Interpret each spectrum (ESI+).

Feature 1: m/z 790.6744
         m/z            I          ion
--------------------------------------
    109.0583           48
    174.0783           48
    184.0710          198
    243.2084           70
    262.2190           91
    309.2777         1000  C20H37O2+
    310.2824          131
    311.2956           83
    335.2902           58
    365.1387           50
    444.3610           52
    473.3609          137
    571.5237          141
    720.5310           51
    787.5589           84
    788.5692           84
    788.6124           70
    790.6654          176 C45H92NO9+ precursor
Identity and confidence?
C45H92NO9+; most likely C45H88O9 as [M+NH4]+. No structure assigned. This scan alone may not settle the call. It comes off at 10.3 min.
Chance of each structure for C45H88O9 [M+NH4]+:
- 15% CCCCCCCCC=CCCCCCCCC(=O)OCCOCCOCCOCCOCCOCCOCCOCCCCCCCCCCCCC (in silico)
- 85% something else

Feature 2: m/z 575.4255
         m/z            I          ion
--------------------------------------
    102.9773           56
    124.0875           55
    147.0102           56
    151.1102           53
    173.1074           66
    179.1028           56 C9H16NaO2+
    227.1965           90
    244.9761           52
    317.1719          162 C17H26NaO4+
    319.1860         1000 C17H28NaO4+
    320.1994          131
    337.1040          278
    338.1153           58
    365.1366           79
    572.0244           74
    573.3930          102
    573.4510           81
    575.4246          374 C33H60NaO6+ precursor
Which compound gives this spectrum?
Ion formula probably C33H60NaO6+. It comes off at 10.4 min.

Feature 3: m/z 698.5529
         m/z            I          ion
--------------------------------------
    219.1355           55
    262.2513         1000   C18H32N+
    263.2561          202
    280.2646          174
    309.2711           64
    337.0981           74
    382.3570           54
    389.2726           53
    411.2957           70  C20H43O8+
    430.2621           64
    480.3004           62
    518.4922          145 C34H64NO2+
    519.4880           59
    680.5393           61
    695.4329           54
    695.5362          262
    696.5433          124
    698.5441           90
Which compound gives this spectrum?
Probably HexCer 34:2;O2, C40H75NO8, as [M+H]+. It comes off at 10.4 min.

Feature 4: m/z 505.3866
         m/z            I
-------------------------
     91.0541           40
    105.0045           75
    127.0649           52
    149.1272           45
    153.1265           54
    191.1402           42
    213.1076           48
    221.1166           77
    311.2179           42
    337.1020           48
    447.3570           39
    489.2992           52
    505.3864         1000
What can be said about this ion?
Ion formula probably C31H53O5+. It comes off at 10.4 min.

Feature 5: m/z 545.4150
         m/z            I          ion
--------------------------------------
    113.0927           70
    153.0939           53
    157.0910           77
    160.0753           64
    195.1606           64
    201.1156           70
    205.0381           58
    227.0853           82
    261.1440         1000 C14H22NaO3+
    261.2693           91
    262.1550          253 C16H22O3+•
    265.2661           57
    295.1877           66 C15H28NaO4+
    337.0992           60
    355.3059           53
    423.3093           69  C25H43O5+
    543.3923          206
    545.4127          417 C32H58NaO5+ precursor
Which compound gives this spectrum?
C32H58NaO5+; most likely C32H58O5 as [M+Na]+. No structure assigned. This scan alone may not settle the call. It comes off at 10.5 min.

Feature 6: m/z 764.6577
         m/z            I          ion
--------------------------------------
    133.0846           37
    283.2615         1000  C18H35O2+
    284.2652          169
    327.2007           28
    327.3038           20
    351.2053           22
    415.3398           25
    764.6578          106 C43H90NO9+ precursor
What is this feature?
[M+NH4]+ of C43H86O9; a weak lead is CCCCCCCCCCCCCCCC(=O)OCCOCCOCCOCCOCCOCCOCCOCCCCCCCCCCCCC or something close to it. It comes off at 10.6 min.
Chance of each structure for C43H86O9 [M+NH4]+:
- 52% CCCCCCCCCCCCCCCC(=O)OCCOCCOCCOCCOCCOCCOCCOCCCCCCCCCCCCC
- 48% something else

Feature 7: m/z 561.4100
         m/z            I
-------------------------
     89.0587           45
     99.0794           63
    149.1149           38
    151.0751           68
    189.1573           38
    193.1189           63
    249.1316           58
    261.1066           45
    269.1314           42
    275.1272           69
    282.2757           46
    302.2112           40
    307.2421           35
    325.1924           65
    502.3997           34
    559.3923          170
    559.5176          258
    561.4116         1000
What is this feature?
Ion formula probably C34H57O6+. This scan alone may not settle the call. It comes off at 10.6 min.

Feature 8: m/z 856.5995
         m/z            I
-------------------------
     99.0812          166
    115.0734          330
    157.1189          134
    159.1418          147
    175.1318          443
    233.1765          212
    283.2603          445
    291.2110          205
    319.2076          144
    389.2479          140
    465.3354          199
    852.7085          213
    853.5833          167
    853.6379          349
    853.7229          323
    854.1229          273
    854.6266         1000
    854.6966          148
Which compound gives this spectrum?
No confident match or formula. It comes off at 10.6 min.

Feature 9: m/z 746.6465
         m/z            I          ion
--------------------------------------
     99.1190           29
    109.0989           56
    195.1205           42
    226.9479           31
    227.1299           55
    276.1286           28
    309.2771         1000  C20H37O2+
    310.2806          223
    311.2950          141  C20H39O2+
    312.2949           38
    315.2844           57
    397.3779           31
    496.4954           28
    678.5956          119
    743.4969           35
    743.5860           67
    744.5464           52
    746.6534           51 C43H88NO8+ precursor
What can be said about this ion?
Ion formula probably C43H88NO8+. This ion alone may not settle the call. It comes off at 10.6 min.

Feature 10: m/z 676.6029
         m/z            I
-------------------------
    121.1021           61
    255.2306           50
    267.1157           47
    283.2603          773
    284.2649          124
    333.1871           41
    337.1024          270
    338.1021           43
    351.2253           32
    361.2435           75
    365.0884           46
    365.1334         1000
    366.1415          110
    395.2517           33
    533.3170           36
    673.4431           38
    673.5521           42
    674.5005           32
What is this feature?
Ion formula probably C39H82NO7+. It comes off at 10.6 min.

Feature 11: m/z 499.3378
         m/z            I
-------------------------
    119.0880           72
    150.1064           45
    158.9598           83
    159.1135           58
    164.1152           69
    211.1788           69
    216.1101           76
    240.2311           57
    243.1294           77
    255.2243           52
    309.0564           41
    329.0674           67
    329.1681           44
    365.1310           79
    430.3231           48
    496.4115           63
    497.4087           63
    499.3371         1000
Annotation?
Ion formula probably C29H48NaO5+. This ion alone may not settle the call. It comes off at 10.7 min.

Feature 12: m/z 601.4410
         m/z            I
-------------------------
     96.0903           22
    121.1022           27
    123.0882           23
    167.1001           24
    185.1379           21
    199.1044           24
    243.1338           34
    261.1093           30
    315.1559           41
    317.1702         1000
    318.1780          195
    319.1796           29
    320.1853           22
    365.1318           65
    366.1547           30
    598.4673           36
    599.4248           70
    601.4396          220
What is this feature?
Ion formula probably C37H61O6+. This scan alone may not settle the call. Much of the strong signal is not assigned to this ion. It comes off at 10.7 min.

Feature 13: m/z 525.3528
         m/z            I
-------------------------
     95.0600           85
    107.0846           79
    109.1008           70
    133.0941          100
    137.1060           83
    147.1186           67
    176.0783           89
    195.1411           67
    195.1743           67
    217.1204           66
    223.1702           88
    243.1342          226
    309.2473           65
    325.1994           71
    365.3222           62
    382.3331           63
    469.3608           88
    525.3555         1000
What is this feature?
Ion formula probably C31H50NaO5+. This scan alone may not settle the call. It comes off at 10.7 min.

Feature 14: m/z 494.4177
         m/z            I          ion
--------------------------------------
     93.0704          101      C7H9+
     95.0854           47     C7H11+
     99.0450          177
    105.0694          285      C8H9+
    119.0860          195     C9H11+
    133.0999         1000    C10H13+
    134.1046           62
    135.1203           35
    142.0764           60
    145.0974           46
    147.1159          258    C11H15+
    151.1134           42
    157.1013          202    C12H13+
    163.0764           41
    175.1120          206   C12H15O+
    176.1144           48
    193.1213          186  C12H17O2+
    297.2821           48
Identity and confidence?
Ion formula probably C30H56NO4+. This scan alone may not settle the call. It comes off at 10.8 min.
Chance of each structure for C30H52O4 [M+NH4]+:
- 12% MOGROL, CC(CCC(O)C(C)(C)O)C1CCC2(C)C3CC=C4C(CCC(O)C4(C)C)C3(C)C(O)CC12C
- 88% something else

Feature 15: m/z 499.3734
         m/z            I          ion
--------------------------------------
     91.0542           95      C7H7+
     97.0655           75     C6H9O+
    109.0993           75
    123.0787           82
    125.0572           53 C5H10NaO2+
    133.1019           74
    137.0952           59    C9H13O+
    147.1162           58    C11H15+
    158.9626           59
    165.1256           78
    205.1195           70 C11H18NaO2+
    215.1039          795 C12H16NaO2+
    215.1507           67
    216.1073          101
    217.1093           70
    226.9434           53
    365.1362          108
    499.3738         1000 C30H52NaO4+ precursor
Annotation?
Ion formula probably C30H52NaO4+. It comes off at 10.8 min.
Chance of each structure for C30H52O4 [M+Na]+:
- 16% Protopanaxatriol, CC(C)=CCCC(C)(O)C1CCC2(C)C1C(O)CC1C3(C)CCC(O)C(C)(C)C3C(O)CC12C
- 4% Panaxatriol, CC1(C)CCCC(C)(C2CCC3(C)C2C(O)CC2C4(C)CCC(O)C(C)(C)C4C(O)CC23C)O1
- 80% something else

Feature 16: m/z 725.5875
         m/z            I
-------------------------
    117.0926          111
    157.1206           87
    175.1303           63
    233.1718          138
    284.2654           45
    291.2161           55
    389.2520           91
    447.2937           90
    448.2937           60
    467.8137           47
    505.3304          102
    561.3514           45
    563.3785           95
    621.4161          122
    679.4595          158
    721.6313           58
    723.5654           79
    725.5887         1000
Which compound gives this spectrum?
Ion formula probably C41H82NaO8+. This ion alone may not settle the call. It comes off at 10.8 min.

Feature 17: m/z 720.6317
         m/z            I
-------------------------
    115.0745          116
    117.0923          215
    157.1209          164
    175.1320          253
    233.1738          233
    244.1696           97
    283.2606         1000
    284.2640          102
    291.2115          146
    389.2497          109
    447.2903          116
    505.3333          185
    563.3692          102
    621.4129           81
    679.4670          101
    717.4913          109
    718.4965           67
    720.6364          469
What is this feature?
Ion formula probably C41H86NO8+. This scan alone may not settle the call. It comes off at 10.8 min.

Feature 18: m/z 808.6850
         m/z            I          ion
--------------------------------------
    133.0875           29
    177.1108           20
    272.2651           22
    283.2610         1000  C18H35O2+
    284.2657          192
    307.2638           77  C20H35O2+
    308.2664           28
    309.2731           47
    337.1019           23
    806.5519           22
    806.5826           26
    808.6821          112 C45H94NO10+ precursor
Best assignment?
Likely CCCCCCCCCCCCCCCC(=O)OCCOCCOCCOCCOCCOCCOCCOCCOCCCCCCCCCCCCC or a close isomer (C45H90O10, [M+NH4]+). It comes off at 10.8 min.
Chance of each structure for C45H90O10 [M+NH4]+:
- 71% CCCCCCCCCCCCCCCC(=O)OCCOCCOCCOCCOCCOCCOCCOCCOCCCCCCCCCCCCC
- 29% something else

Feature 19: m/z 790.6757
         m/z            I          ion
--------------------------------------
     95.0872           21
    177.1085           38
    184.0766           92
    271.2607           21
    309.2769         1000  C20H37O2+
    310.2802          212
    311.2841           84
    328.2803           22
    353.3062           25
    354.3088           23
    365.1392           26
    367.2750           20
    397.3270           22
    509.4063           38
    603.5201           23
    625.4614           23
    787.5959           24
    790.6764          101 C45H92NO9+ precursor
What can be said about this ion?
C45H92NO9+; most likely C45H88O9 as [M+NH4]+. No structure assigned. This scan alone may not settle the call. It comes off at 10.9 min.
Chance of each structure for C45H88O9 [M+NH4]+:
- 15% CCCCCCCCC=CCCCCCCCC(=O)OCCOCCOCCOCCOCCOCCOCCOCCCCCCCCCCCCC (in silico)
- 85% something else

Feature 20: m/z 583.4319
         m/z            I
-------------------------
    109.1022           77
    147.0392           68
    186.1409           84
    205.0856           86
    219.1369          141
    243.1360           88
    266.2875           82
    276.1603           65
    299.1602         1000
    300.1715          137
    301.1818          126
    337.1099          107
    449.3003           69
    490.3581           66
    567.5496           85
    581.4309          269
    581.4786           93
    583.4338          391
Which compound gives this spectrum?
Ion formula probably C37H59O5+. This scan alone may not settle the call. Much of the strong signal is not assigned to this ion. It comes off at 10.9 min.

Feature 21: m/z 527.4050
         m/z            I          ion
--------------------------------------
     91.0548           38
    109.0651           32
    133.0237           39
    151.1125           34
    179.1519           38
    186.9899           33
    199.1434           32
    243.1347         1000 C14H20NaO2+
    244.1362          120
    245.1460           36
    257.1545           31
    267.2891           48
    273.1473           37
    510.4997           33
    524.4570           53
    525.3804           64
    525.4389           42
    527.4053          403 C32H56NaO4+ precursor
Identity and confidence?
Ion formula probably C32H56NaO4+. This ion alone may not settle the call. It comes off at 10.9 min.

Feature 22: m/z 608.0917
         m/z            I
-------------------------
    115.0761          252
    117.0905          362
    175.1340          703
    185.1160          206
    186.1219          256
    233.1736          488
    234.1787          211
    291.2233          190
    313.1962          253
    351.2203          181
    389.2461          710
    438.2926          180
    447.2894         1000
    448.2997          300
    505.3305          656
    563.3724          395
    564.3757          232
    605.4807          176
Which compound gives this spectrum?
No annotation. It comes off at 10.9 min.

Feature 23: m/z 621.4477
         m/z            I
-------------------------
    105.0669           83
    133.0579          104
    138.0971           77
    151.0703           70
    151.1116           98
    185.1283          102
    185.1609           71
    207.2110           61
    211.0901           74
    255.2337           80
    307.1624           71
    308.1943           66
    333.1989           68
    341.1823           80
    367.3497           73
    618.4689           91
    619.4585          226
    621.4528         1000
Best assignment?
Low-mass fragments fit 151.1116 C10H15O+. It comes off at 10.9 min.

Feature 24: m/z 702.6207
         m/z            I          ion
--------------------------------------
     85.0648           22
    250.1500           22
    255.2339           24
    283.2562           21
    309.2765         1000  C20H37O2+
    310.2809          162
    311.2887          125
    312.2953           22
    361.2289           21
    365.1342           72
    375.2485           22
    417.2143           20
    418.2279           26
    589.3647           24
    699.5029           36
    699.5624           53
    700.5118           32
    702.6138           27 C41H84NO7+ precursor
What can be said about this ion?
Ion formula probably C41H84NO7+. It comes off at 11.0 min.

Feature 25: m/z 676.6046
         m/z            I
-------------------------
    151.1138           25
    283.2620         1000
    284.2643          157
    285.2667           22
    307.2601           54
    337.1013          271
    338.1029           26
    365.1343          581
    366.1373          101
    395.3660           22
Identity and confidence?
Likely CCCCCCCCCCCCCCCC(=O)OCCOCCOCCOCCOCCOCCCCCCCCCCCCC or a close isomer (C39H78O7, [M+NH4]+). It comes off at 11.0 min.

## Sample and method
Sample origin: Homo sapiens
Acquired on: maXis
Study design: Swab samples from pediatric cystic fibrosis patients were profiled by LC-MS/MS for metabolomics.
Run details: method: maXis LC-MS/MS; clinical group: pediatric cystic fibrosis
Study: Pediatric CF samples
